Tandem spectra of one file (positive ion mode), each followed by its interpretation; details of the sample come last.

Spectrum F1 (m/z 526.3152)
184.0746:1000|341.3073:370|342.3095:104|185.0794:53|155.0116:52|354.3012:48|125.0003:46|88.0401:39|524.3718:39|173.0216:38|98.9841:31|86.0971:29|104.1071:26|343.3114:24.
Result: Tentatively the lipid LPS 18:0 (C24H48NO9P, [M+H]+). Elutes at 416 s.

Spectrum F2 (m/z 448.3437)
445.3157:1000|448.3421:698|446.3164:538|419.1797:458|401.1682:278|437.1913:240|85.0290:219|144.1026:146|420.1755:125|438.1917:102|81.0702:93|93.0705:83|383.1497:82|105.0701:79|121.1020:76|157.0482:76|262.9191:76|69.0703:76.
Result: Composition C27H46NO4+; not identified further. A better scan would help confirm this. Elutes at 399 s.

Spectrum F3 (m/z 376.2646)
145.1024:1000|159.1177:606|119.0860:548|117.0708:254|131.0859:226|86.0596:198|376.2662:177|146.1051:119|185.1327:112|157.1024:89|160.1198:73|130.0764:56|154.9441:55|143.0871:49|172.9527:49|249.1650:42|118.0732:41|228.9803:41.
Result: Likely formula C26H33NO ([M+H]+, ion C26H34NO+). Elutes at 447 s.

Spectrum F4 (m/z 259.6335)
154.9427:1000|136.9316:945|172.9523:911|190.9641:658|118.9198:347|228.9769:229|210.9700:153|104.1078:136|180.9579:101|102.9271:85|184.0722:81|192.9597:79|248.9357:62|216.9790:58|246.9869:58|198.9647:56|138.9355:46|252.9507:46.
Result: Likely inorganic or metal-containing ion. Elutes at 393 s.

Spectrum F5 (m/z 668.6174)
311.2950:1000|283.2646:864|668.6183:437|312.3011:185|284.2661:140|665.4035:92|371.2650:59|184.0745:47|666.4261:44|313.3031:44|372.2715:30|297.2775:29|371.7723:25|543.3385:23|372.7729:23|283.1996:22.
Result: Tentative formulas, best first: C41H82NO5+, score 0.43. Elutes at 514 s.

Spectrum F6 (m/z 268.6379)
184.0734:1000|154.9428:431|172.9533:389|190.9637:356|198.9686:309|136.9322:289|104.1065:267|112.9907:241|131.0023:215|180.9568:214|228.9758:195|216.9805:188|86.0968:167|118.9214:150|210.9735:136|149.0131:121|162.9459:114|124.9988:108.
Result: Unknown. Elutes at 392 s.

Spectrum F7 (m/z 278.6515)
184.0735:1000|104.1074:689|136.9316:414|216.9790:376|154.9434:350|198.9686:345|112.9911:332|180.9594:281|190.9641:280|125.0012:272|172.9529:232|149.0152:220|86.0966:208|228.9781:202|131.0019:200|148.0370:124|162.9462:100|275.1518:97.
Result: Likely inorganic or metal-containing ion. A better scan would help confirm this. Elutes at 420 s.

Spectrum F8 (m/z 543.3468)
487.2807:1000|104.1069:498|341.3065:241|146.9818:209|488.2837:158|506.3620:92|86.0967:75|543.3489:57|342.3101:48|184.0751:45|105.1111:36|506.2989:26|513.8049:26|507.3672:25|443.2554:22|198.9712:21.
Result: By mass alone: 104.1069 C5H14NO+, 86.0967 C5H12N+. Often a marker: 104.1069 (choline); isomers are possible. Elutes at 422 s.

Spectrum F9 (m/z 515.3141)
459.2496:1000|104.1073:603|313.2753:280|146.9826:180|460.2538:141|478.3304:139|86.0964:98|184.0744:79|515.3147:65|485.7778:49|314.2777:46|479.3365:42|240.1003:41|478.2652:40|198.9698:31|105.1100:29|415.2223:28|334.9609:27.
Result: By mass alone: 104.1073 C5H14NO+, 86.0964 C5H12N+. Often a marker: 104.1073 (choline); isomers are possible. Elutes at 384 s.

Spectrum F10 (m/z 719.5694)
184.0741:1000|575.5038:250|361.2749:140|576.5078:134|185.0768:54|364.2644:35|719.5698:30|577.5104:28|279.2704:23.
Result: Likely formula C39H79N2O7P ([M+H]+, ion C39H80N2O7P+). Elutes at 458 s.

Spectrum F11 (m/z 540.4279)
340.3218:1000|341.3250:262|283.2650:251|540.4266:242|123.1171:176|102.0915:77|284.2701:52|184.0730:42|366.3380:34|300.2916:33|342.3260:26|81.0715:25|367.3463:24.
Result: Likely formula C31H57NO6 ([M+H]+, ion C31H58NO6+). Class: Fatty Acyls. Elutes at 438 s.
Candidates for C31H57NO6 [M+H]+, with the chance of each: CCCCCCCCCCCCCCCC(=O)OCCN1C(C)(C)CC(OC(=O)CCC(=O)O)CC1(C)C (in silico) (0.23); not listed (0.77)

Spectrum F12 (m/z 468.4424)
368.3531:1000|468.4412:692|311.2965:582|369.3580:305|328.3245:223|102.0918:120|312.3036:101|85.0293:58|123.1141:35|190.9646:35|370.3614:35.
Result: Tentatively CCCCCCCCCCCCCCCCCC(=O)OCCN1C(C)(C)CC(O)CC1(C)C or a related isomer (C29H57NO3, [M+H]+). Class: Fatty Acyls. Elutes at 471 s.
Candidates for C29H57NO3 [M+H]+, with the chance of each: CCCCCCCCCCCCCCCCCC(=O)OCCN1C(C)(C)CC(O)CC1(C)C (0.63); not listed (0.37)

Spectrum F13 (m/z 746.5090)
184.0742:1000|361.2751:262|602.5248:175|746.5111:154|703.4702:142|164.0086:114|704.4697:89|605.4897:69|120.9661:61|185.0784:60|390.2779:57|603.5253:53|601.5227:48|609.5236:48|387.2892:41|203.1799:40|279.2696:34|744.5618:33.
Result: Best ion formula, uncertain: C41H74NNaO7P+. Elutes at 513 s.

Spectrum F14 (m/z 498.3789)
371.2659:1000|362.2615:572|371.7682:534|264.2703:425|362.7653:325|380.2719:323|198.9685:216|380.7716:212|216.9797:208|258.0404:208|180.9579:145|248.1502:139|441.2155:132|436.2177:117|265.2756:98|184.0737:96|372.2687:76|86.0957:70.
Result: By mass alone: 86.0957 C5H12N+. Elutes at 467 s.

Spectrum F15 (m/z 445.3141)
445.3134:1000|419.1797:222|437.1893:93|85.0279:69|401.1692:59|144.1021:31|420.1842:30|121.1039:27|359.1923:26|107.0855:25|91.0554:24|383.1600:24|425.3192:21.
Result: By mass alone: 107.0855 C8H11+, 91.0554 C7H7+, 85.0279 C4H5O2+. Elutes at 397 s.

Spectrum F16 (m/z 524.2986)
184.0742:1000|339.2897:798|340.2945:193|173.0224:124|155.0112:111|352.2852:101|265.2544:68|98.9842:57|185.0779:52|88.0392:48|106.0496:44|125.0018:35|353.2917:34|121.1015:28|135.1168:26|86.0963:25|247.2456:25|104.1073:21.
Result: Tentatively the lipid LPS 18:1 (C24H46NO9P, [M+H]+). Elutes at 387 s.

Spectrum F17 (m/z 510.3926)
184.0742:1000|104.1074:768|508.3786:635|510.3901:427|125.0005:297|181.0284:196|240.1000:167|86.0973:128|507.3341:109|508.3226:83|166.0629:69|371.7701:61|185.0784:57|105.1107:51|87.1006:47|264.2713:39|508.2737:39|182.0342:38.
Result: Likely formula C26H56NO6P ([M+H]+, ion C26H57NO6P+). Class: Glycerophospholipids. Elutes at 433 s.

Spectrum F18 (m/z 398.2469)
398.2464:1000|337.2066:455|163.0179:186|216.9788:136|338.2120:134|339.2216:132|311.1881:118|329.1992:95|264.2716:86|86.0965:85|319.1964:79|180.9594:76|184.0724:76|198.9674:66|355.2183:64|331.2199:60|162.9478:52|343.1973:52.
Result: Composition C26H33NNaO+; not identified further. Another ion of the same compound would help confirm this. Elutes at 447 s.

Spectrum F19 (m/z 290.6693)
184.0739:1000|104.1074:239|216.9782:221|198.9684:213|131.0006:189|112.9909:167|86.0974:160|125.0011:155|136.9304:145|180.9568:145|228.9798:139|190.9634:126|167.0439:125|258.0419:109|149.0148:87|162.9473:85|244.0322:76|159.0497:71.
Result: By mass alone: 86.0974 C5H12N+. Elutes at 421 s.

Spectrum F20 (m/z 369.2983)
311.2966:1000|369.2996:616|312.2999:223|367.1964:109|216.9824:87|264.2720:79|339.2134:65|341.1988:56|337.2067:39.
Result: Tentative formulas, best first: C22H41O4+, score 0.14. Elutes at 478 s.

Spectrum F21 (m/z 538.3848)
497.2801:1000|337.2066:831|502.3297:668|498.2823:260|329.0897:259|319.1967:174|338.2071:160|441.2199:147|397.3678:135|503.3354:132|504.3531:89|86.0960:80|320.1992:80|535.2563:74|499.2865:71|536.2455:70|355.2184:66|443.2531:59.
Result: Best ion formula, uncertain: C27H57NO7P+. A better scan would help confirm this. Much of the strong signal is not assigned to this ion. Elutes at 497 s.

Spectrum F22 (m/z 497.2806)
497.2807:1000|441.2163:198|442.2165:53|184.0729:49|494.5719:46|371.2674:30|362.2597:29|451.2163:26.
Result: [M+H]+ of C24H40N4O5S; best candidate, uncertain: Cc1c(C)c(S(=O)(=O)NC(N)=NCCCC(N)C(=O)OC(C)(C)C)c(C)c2c1OC(C)(C)CC2. A better scan would help confirm this. Elutes at 464 s.
Candidates for C24H40N4O5S [M+H]+, with the chance of each: Cc1c(C)c(S(=O)(=O)NC(N)=NCCCC(N)C(=O)OC(C)(C)C)c(C)c2c1OC(C)(C)CC2 (0.53); not listed (0.47)

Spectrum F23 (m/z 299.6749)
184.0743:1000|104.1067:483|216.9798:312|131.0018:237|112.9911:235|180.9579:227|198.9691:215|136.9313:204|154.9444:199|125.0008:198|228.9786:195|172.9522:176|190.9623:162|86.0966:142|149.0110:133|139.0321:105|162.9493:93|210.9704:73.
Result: By mass alone: 86.0966 C5H12N+. Elutes at 422 s.

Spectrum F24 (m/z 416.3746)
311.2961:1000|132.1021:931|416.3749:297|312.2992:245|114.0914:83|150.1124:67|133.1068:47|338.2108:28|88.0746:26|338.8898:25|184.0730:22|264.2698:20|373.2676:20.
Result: Tentatively CCCCCCCCCCCCCCCCCC(=O)OCCN(CCO)CCO or a related isomer (C24H49NO4, [M+H]+). Class: Fatty Acyls. Elutes at 441 s.
Candidates for C24H49NO4 [M+H]+, with the chance of each: CCCCCCCCCCCCCCCCCC(=O)OCCN(CCO)CCO (0.62); not listed (0.38)

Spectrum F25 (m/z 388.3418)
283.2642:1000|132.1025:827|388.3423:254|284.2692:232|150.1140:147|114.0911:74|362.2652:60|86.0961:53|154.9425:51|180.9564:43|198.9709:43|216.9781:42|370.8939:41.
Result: [M+H]+ of C22H45NO4; probably 2-[bis(2-hydroxyethyl)amino]ethyl hexadecanoate, CCCCCCCCCCCCCCCC(=O)OCCN(CCO)CCO or a near isomer. Class: Fatty Acyls. Elutes at 400 s.
Candidates for C22H45NO4 [M+H]+, with the chance of each: 2-[bis(2-hydroxyethyl)amino]ethyl hexadecanoate, CCCCCCCCCCCCCCCC(=O)OCCN(CCO)CCO (0.70); not listed (0.30)

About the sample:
Source: Mus musculus
Mass spectrometer: impact
Preparation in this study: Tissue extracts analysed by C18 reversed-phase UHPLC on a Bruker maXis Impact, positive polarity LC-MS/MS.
Material: vagina
Method: C18 RP-UHPLC positive maXis Impact
Tags: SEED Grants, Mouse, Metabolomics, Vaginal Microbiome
